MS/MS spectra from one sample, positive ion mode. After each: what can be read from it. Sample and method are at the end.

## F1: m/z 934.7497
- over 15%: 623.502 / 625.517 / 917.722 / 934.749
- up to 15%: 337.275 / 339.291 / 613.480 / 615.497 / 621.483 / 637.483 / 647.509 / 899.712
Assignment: Ion C59H100NO7+, likely [M+NH4]+ of C59H96O7; structure open. Likely class: Glycerolipids. It comes off at 572 s.

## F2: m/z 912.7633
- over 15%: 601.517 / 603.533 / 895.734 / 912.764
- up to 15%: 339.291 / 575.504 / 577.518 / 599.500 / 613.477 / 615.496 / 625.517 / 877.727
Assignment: Assigned ions: 625.517 C41H69O4+, 603.533 C39H71O4+, 601.517 C39H69O4+, 577.518 C37H69O4+, 575.504 C37H67O4+, 339.291 C21H39O3+. Best ion formula, uncertain: C57H102NO7+. It comes off at 590 s.

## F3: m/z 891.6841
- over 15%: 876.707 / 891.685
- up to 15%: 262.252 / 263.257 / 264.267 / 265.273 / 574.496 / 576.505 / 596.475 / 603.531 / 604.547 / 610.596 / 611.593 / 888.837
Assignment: Composition C55H96KO6+; not identified further. Another ion of the same compound would help confirm this. It comes off at 602 s.

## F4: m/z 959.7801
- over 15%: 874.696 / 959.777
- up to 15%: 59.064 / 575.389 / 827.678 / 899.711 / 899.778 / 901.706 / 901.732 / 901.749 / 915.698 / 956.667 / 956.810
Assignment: Best ion formula, uncertain: C61H103N2O6+. Another ion of the same compound would help confirm this. It comes off at 593 s.

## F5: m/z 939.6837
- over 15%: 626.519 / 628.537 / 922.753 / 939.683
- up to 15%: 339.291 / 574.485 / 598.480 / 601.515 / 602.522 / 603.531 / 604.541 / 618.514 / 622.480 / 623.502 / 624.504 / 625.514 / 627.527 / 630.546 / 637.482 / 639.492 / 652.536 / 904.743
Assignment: Best ion formula, uncertain: C59H96KO6+. It comes off at 592 s.

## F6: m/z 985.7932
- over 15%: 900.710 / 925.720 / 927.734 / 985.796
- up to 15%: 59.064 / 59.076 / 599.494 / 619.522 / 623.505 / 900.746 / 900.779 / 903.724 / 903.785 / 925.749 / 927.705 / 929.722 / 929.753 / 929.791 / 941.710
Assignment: Best ion formula, uncertain: C63H105N2O6+. Another ion of the same compound would help confirm this. It comes off at 601 s.

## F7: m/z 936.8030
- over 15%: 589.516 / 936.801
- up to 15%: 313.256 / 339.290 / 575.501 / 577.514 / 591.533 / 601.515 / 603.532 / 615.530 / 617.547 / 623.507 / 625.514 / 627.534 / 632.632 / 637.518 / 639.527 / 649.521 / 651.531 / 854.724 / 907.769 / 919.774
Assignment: Composition C60H106NO6+; not identified further. This scan alone may not settle the call. It comes off at 620 s.

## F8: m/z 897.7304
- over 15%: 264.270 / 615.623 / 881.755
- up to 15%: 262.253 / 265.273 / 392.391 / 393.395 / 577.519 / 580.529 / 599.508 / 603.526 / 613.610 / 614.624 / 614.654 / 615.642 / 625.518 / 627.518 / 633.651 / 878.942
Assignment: Composition C55H102KO6+; not identified further. Another ion of the same compound would help confirm this. It comes off at 638 s.

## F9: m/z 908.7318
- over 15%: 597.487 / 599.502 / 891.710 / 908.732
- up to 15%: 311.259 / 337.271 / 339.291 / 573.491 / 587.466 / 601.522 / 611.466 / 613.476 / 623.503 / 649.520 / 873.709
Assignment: Losses from the precursor: NH3 to 891.710. Ion C57H98NO7+, likely [M+NH4]+ of C57H94O7; structure open. Likely class: Glycerolipids. It comes off at 565 s.

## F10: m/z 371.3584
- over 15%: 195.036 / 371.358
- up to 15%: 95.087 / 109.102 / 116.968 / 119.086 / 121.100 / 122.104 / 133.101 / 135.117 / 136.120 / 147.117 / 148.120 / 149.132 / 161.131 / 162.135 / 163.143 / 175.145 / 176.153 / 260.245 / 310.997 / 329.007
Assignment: Small ions: 147.117 C11H15+, 135.117 C10H15+, 95.087 C7H11+. No formula scored well. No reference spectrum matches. It comes off at 634 s.

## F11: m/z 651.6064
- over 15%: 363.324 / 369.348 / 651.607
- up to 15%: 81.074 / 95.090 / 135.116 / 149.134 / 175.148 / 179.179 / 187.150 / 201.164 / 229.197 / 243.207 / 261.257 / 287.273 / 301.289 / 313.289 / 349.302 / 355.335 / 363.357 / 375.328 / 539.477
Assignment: Composition C45H79O2+; not identified further. This scan alone may not settle the call. It comes off at 652 s.

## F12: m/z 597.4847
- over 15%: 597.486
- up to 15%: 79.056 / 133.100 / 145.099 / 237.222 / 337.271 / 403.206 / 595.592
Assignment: Best ion formula, uncertain: C39H65O4+. This scan alone may not settle the call. It comes off at 564 s.

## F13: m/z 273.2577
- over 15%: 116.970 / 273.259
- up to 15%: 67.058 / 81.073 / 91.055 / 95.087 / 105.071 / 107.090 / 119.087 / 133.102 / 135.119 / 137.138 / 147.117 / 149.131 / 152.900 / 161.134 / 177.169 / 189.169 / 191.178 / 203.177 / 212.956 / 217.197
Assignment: Losses from the precursor: C4H8 to 217.197. Assigned ions: 217.197 C16H25+, 147.117 C11H15+, 105.071 C8H9+. Best ion formula, uncertain: C20H33+. It comes off at 654 s.

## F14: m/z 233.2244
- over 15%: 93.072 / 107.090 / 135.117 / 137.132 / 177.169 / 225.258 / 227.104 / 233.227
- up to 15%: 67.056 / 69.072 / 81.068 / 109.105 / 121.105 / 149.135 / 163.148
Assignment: Composition C17H29+; not identified further. This scan alone may not settle the call. Some main peaks are unassigned, so the spectrum may be mixed. It comes off at 641 s.

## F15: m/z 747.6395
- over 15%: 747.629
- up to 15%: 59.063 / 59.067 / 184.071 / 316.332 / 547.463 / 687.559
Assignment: Best ion formula, uncertain: C42H88N2O6P+. This scan alone may not settle the call. It comes off at 555 s.

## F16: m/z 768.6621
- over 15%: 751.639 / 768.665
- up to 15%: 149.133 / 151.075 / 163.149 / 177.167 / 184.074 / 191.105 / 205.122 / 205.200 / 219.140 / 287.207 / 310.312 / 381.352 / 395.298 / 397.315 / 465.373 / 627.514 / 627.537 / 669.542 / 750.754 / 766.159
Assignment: Losses from the precursor: NH3 to 751.639. Small ions: 163.149 C12H19+, 149.133 C11H17+. No formula scored well. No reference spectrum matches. It comes off at 570 s.

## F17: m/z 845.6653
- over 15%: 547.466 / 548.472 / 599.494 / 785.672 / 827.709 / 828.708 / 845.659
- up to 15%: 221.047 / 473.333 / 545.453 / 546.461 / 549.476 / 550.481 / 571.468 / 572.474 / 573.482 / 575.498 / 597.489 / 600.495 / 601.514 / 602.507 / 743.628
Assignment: Best ion formula, uncertain: C53H90NaO6+. Another ion of the same compound would help confirm this. It comes off at 585 s.

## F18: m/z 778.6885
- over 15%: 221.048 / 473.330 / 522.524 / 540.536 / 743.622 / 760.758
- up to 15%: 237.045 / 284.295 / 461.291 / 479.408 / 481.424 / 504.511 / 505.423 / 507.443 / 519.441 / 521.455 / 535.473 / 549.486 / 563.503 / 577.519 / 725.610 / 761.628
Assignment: Composition C48H92NO6+; not identified further. This scan alone may not settle the call. It comes off at 584 s.

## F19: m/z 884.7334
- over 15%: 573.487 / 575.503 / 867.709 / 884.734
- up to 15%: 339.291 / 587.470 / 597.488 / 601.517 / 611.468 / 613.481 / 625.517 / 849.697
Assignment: Losses from the precursor: NH3 to 867.709. Best ion formula, uncertain: C55H98NO7+. It comes off at 572 s.

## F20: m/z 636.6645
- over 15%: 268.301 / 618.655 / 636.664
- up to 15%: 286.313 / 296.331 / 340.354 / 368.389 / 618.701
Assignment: Losses from the precursor: H2O to 618.655. Main product ions: 618.655 C42H84NO+, 268.301 C18H38N+. Tentatively N-[(2S,3R)-3-hydroxyoctadecan-2-yl]tetracosanamide, CCCCCCCCCCCCCCCCCCCCCCCC(=O)NC(C)C(O)CCCCCCCCCCCCCCC or a related isomer (C42H85NO2, [M+H]+). It comes off at 559 s.
Ranked candidates for C42H85NO2 [M+H]+: N-[(2S,3R)-3-hydroxyoctadecan-2-yl]tetracosanamide, CCCCCCCCCCCCCCCCCCCCCCCC(=O)NC(C)C(O)CCCCCCCCCCCCCCC: 53%; N-(1-hydroxyoctadecan-2-yl)tetracosanamide, CCCCCCCCCCCCCCCCCCCCCCCC(=O)NC(CO)CCCCCCCCCCCCCCCC: 5%; other: 42%

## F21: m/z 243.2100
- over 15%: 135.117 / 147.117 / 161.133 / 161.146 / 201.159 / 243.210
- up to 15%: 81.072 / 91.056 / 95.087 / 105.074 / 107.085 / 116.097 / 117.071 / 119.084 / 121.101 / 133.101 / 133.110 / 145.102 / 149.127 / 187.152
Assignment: Peaks explained: 161.133 C12H17+, 147.117 C11H15+. Best ion formula, uncertain: C18H27+. It comes off at 634 s.

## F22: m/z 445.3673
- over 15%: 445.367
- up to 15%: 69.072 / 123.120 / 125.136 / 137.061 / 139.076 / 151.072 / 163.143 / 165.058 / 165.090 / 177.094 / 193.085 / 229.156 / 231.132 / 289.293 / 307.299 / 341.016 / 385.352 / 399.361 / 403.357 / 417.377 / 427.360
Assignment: Losses from the precursor: H2O to 427.360, C2H2O to 403.357. Composition C29H49O3+; not identified further. This scan alone may not settle the call. It comes off at 606 s.

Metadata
Source given for the study: Homo sapiens/Rattus norvegicus
Study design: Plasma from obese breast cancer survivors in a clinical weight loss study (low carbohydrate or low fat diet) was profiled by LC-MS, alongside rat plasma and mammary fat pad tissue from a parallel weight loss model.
Sample: method: QTOF positive mode
Study: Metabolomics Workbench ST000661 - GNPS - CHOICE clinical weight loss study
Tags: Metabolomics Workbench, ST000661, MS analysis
